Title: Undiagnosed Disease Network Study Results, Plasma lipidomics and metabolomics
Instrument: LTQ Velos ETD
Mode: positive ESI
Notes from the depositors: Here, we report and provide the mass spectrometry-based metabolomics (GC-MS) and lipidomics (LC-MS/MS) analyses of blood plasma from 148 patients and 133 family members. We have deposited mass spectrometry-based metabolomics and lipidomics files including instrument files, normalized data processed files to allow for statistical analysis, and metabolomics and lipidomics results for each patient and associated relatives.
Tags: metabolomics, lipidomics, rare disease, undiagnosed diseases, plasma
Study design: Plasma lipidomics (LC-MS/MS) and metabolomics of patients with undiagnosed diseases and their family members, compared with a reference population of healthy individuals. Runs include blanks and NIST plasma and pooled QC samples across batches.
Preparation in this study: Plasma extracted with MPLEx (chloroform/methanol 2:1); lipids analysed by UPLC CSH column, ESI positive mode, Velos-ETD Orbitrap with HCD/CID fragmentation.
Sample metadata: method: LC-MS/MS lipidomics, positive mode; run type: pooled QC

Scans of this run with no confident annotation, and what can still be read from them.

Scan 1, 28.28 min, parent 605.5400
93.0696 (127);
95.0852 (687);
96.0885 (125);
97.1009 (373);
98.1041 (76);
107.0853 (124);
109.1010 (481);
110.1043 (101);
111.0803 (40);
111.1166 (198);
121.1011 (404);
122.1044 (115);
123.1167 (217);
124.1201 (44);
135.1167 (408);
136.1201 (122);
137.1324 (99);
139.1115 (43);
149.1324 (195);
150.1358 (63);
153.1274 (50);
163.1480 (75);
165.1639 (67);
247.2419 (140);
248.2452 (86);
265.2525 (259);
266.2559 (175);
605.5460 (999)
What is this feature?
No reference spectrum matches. Ranked ion formulas (unconfirmed): C41H69N2O+ (score 0.09, explains 74%). Low-mass fragments fit 165.1639 C12H21+, 163.1480 C12H19+, 153.1274 C10H17O+, 149.1324 C11H17+, 139.1115 C9H15O+, 137.1324 C10H17+, 135.1167 C10H15+, 123.1167 C9H15+, 121.1011 C9H13+, 111.1166 C8H15+, 111.0803 C7H11O+, 109.1010 C8H13+, 107.0853 C8H11+, 97.1009 C7H13+, 95.0852 C7H11+, 93.0696 C7H9+.

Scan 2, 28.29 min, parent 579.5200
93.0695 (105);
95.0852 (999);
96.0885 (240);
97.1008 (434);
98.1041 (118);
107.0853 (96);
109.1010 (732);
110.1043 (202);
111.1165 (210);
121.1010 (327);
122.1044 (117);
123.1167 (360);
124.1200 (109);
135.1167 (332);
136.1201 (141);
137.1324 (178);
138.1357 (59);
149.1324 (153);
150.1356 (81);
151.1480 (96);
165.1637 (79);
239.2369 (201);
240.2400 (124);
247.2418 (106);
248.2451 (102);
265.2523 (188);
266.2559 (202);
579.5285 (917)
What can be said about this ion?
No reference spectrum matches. Formula: undetermined. Low-mass fragments fit 165.1637 C12H21+, 151.1480 C11H19+, 149.1324 C11H17+, 137.1324 C10H17+, 135.1167 C10H15+, 123.1167 C9H15+, 121.1010 C9H13+, 111.1165 C8H15+, 109.1010 C8H13+, 107.0853 C8H11+, 97.1008 C7H13+, 95.0852 C7H11+, 93.0695 C7H9+.

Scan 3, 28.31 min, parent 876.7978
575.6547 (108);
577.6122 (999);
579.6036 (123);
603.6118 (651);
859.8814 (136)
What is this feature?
Ion formula probably C55H106NO6+. Likely class: Glycerolipids. This scan alone may not settle the call. (p = 0.80).
Fragment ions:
- 579.6036: C39H79O2+

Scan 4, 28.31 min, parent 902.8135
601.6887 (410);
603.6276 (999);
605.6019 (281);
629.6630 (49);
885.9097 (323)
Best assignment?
The ion is C57H108NO6+. This scan alone may not settle the call.

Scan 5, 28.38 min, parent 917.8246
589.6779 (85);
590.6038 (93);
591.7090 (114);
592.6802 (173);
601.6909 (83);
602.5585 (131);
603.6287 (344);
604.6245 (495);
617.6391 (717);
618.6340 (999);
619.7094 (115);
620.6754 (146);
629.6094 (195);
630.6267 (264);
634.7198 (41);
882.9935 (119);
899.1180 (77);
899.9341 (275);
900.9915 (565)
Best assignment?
Ion formula probably C57H109N2O6+. This ion alone may not settle the call.

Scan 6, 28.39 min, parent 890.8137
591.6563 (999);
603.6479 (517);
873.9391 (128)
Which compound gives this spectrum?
Ion formula probably C56H108NO6+. This scan alone may not settle the call.

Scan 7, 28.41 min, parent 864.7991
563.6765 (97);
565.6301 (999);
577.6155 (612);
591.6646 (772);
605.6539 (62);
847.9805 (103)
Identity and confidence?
The ion is C54H106NO6+. Likely class: Glycerolipids. This scan alone may not settle the call. (p = 0.95).
Fragment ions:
- 565.6301: C39H81O+

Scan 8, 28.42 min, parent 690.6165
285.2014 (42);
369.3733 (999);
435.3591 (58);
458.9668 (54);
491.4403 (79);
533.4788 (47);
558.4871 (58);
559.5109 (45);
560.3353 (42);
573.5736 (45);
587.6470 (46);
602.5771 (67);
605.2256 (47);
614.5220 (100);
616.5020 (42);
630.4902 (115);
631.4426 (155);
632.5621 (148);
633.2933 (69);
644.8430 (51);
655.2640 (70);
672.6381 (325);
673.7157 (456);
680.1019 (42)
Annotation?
Tentatively the lipid CE 20:4 (C47H76O2, [M+NH4]+).

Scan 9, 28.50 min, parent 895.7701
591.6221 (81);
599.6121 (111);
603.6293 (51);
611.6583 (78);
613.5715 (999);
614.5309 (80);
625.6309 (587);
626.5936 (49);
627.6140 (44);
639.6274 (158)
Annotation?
The ion is C56H104NaO6+. This scan alone may not settle the call.

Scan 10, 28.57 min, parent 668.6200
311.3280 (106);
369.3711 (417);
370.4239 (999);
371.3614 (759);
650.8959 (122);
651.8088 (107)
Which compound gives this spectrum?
Ion formula probably C41H82NO5+. This scan alone may not settle the call.

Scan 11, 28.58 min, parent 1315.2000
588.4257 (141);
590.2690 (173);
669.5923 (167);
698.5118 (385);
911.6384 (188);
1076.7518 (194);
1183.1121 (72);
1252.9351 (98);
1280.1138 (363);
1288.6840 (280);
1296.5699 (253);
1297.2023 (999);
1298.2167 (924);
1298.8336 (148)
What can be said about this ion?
The ion is C90H156NO4+. This ion alone may not settle the call.

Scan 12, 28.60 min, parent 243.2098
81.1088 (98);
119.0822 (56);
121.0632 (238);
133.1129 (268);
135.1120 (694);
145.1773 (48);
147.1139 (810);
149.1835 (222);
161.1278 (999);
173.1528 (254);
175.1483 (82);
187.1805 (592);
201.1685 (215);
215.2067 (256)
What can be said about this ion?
The ion is C18H27+. This scan alone may not settle the call. Some main peaks are unassigned, so the spectrum may be mixed.

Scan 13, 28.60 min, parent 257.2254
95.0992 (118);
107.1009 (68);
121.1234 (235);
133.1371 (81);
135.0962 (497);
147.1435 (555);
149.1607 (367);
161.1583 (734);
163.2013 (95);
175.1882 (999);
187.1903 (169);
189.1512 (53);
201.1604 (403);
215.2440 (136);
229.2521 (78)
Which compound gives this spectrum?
The ion is C19H29+. This scan alone may not settle the call. Some main peaks are unassigned, so the spectrum may be mixed.

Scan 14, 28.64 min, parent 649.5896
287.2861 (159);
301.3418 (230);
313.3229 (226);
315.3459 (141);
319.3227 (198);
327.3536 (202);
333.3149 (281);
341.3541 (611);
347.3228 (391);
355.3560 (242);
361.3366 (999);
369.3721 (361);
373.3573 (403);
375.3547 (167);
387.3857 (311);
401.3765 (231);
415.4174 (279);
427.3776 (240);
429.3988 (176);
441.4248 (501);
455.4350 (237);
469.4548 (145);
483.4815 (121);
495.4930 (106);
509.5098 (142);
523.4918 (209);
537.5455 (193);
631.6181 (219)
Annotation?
Ion formula probably C45H77O2+. This scan alone may not settle the call. Some main peaks are unassigned, so the spectrum may be mixed.

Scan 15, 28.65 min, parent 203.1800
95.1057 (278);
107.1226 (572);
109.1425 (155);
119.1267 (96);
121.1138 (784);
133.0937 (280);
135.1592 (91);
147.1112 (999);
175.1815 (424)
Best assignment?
Ion formula probably C15H23+. This scan alone may not settle the call. Some main peaks are unassigned, so the spectrum may be mixed.

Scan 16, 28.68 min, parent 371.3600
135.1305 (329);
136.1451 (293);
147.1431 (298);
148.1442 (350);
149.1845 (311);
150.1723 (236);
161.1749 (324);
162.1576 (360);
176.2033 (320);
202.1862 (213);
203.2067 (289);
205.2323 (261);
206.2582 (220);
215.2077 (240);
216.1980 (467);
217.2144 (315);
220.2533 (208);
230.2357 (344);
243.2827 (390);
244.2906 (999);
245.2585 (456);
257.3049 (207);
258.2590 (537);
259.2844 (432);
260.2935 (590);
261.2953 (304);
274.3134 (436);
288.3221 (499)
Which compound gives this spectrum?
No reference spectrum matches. Formula: undetermined. Low-mass fragments fit 161.1749 C7H21N4+, 148.1442 C6H18N3O+.

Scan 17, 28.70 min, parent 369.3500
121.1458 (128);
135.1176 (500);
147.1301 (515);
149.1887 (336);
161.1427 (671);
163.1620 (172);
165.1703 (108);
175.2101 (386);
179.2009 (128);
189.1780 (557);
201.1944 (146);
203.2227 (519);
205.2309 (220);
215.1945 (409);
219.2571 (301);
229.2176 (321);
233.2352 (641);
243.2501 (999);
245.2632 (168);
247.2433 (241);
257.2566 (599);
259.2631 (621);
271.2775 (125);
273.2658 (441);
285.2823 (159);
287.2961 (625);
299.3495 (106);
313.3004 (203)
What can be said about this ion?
Ion formula probably C27H45+. This scan alone may not settle the call. Some main peaks are unassigned, so the spectrum may be mixed.

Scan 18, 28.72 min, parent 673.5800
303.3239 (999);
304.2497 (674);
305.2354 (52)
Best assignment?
Ion formula probably C45H76NaO2+. What was isolated is the M+2 isotope of that ion.

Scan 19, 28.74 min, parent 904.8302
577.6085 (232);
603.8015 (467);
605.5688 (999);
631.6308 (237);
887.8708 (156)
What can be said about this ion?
Ion formula probably C57H110NO6+.
